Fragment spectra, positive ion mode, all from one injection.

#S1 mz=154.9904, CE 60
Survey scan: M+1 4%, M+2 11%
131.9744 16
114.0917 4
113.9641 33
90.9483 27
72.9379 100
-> Likely inorganic or metal-containing ion. Eluted at 289 s.

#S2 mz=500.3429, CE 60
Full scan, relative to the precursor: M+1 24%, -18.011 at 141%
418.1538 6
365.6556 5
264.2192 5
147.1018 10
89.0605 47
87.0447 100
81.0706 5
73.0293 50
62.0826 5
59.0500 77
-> Tentative composition C23H50NO10+. The call may need more than this one scan. Eluted at 290 s.
Annotated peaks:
59.0500 C3H7O+
73.0293 C3H5O2+
81.0706 C6H9+
87.0447 C4H7O2+
89.0605 C4H9O2+
147.1018 C7H15O3+
264.2192 C13H30NO4+
Candidates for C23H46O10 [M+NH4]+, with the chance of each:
CCCCCCC(=O)OCCOCCOCCOCCOCCOCCOCCOCCO (23%)
something else (77%)

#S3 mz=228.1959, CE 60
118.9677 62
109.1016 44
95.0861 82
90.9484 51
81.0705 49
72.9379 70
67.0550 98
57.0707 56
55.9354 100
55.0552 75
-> Tentative composition C13H26NO2+. The spectrum may be mixed. Eluted at 296 s.
Annotated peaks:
55.0552 C4H7+ loss of C9H19NO2
57.0707 C4H9+ loss of C9H17NO2
67.0550 C5H7+ loss of C8H19NO2
81.0705 C6H9+ loss of C7H17NO2
95.0861 C7H11+ loss of C6H15NO2
109.1016 C8H13+ loss of C5H13NO2

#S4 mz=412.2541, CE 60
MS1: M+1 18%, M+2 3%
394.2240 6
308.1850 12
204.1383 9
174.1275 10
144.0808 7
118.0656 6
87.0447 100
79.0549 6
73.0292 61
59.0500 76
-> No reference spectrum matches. No formula scored well. By mass alone: 118.0656 C8H8N+, 87.0447 C4H7O2+, 79.0549 C6H7+, 73.0292 C3H5O2+. Eluted at 298 s.

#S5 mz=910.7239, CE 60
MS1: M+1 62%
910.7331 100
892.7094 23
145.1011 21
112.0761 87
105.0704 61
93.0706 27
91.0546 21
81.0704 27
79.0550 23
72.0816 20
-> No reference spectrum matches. No formula scored well. By mass alone: 112.0761 C6H10NO+, 105.0704 C8H9+, 93.0706 C7H9+, 91.0546 C7H7+, 81.0704 C6H9+, 79.0550 C6H7+, 72.0816 C4H10N+. Possible markers: 91.0546 (benzyl or tropylium). Eluted at 298 s.

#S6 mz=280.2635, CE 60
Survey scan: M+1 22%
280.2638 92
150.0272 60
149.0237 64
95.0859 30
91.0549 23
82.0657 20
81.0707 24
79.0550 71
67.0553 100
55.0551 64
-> Tentatively the lipid SPB 18:2;O2 (C18H35NO2, [M+H-H2O]+). Eluted at 300 s.
Annotated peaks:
55.0551 C4H7+
67.0553 C5H7+
79.0550 C6H7+
81.0707 C6H9+ loss of C12H25NO
82.0657 C5H8N+ loss of C13H26O
91.0549 C7H7+ loss of C11H27NO
95.0859 C7H11+ loss of C11H23NO
280.2638 C18H34NO+ precursor

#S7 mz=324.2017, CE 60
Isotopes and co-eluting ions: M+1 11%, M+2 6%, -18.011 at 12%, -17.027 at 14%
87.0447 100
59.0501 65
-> Ion C14H30NO7+, likely [M+NH4]+ of C14H26O7; structure open. Eluted at 301 s.
Annotated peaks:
59.0501 C3H7O+
87.0447 C4H7O2+

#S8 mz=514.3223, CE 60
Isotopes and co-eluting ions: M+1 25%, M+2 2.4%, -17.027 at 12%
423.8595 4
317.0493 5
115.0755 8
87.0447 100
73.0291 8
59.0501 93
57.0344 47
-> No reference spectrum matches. No formula scored well. By mass alone: 115.0755 C6H11O2+, 87.0447 C4H7O2+, 73.0291 C3H5O2+. Eluted at 307 s.

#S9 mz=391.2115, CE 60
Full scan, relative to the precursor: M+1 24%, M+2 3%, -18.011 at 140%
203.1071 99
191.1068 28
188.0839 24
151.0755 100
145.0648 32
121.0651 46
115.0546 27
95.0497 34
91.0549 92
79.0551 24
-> Ion C22H31O6+, likely [M+H]+ of C22H30O6; structure open. Eluted at 309 s.
Annotated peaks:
79.0551 C6H7+
91.0549 C7H7+
95.0497 C6H7O+
115.0546 C9H7+
121.0651 C8H9O+
145.0648 C10H9O+
151.0755 C9H11O2+
188.0839 C12H12O2+•
191.1068 C12H15O2+
203.1071 C13H15O2+ loss of C9H16O4
Candidates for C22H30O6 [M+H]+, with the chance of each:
COc1cc(CC(CO)C(CO)Cc2cc(OC)cc(OC)c2)cc(OC)c1 (in silico) (15%)
1,6-bis(3,4-dimethoxyphenyl)hexane-1,6-diol, COc1ccc(C(O)CCCCC(O)c2ccc(OC)c(OC)c2)cc1OC (5%)
something else (80%)

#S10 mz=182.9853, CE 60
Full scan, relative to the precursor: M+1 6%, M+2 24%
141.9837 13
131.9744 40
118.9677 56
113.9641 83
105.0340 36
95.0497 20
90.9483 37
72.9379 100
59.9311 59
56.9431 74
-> Likely inorganic or metal-containing ion. Eluted at 313 s.

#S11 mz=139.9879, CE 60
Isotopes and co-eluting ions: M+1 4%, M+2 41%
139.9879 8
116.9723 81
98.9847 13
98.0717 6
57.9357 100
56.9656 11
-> Likely inorganic or metal-containing ion. Eluted at 314 s.

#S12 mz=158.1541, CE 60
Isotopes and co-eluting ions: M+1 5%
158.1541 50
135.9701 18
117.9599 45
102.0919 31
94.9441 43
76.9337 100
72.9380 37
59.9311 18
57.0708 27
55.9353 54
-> Likely inorganic or metal-containing ion. Eluted at 314 s.

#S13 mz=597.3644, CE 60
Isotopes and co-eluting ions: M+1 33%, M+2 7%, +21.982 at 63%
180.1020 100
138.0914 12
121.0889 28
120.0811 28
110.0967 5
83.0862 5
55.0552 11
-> Likely Stercobilinogen, CCC1C(=O)NC(Cc2[nH]c(Cc3[nH]c(CC4NC(=O)C(C)C4CC)c(C)c3CCC(=O)O)c(CCC(=O)O)c2C)C1C (C33H48N4O6, [M+H]+). This ion alone may not settle the call. Eluted at 316 s.
Annotated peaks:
55.0552 C4H7+
83.0862 C6H11+
110.0967 C7H12N+
120.0811 C8H10N+
121.0889 C8H11N+•
138.0914 C8H12NO+
180.1020 C10H14NO2+

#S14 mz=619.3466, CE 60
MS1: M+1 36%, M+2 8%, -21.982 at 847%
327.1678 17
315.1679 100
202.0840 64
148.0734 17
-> Likely Stercobilinogen, CCC1C(=O)NC(Cc2[nH]c(Cc3[nH]c(CC4NC(=O)C(C)C4CC)c(C)c3CCC(=O)O)c(CCC(=O)O)c2C)C1C (C33H48N4O6, [M+Na]+). Eluted at 318 s.
Annotated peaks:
148.0734 C7H11NNaO+
315.1679 C13H23N4O5+
327.1678 C14H23N4O5+
Candidates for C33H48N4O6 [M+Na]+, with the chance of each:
Stercobilinogen, CCC1C(=O)NC(Cc2[nH]c(Cc3[nH]c(CC4NC(=O)C(C)C4CC)c(C)c3CCC(=O)O)c(CCC(=O)O)c2C)C1C (77%)
something else (23%)

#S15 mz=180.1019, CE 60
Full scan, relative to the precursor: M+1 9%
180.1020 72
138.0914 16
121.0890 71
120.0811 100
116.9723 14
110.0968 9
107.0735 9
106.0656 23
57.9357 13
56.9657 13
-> Ion C10H14NO2+, likely [M+H]+ of C10H13NO2; structure open. Eluted at 318 s.
Annotated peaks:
106.0656 C7H8N+ loss of C3H6O2
110.0968 C7H12N+ loss of C3H2O2
120.0811 C8H10N+ loss of C2H4O2
121.0890 C8H11N+•
138.0914 C8H12NO+ loss of C2H2O
180.1020 C10H14NO2+ precursor

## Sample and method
Organism or sample type: Rattus norvegicus
MS platform: Thermo Q Exactive Orbitrap
Preparation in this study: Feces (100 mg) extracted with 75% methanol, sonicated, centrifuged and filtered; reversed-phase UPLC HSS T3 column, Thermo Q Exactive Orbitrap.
This injection: time: 2 weeks; treatment: normal saline (CCl4 model control); material: feces; health: CCl4-induced liver fibrosis
Title: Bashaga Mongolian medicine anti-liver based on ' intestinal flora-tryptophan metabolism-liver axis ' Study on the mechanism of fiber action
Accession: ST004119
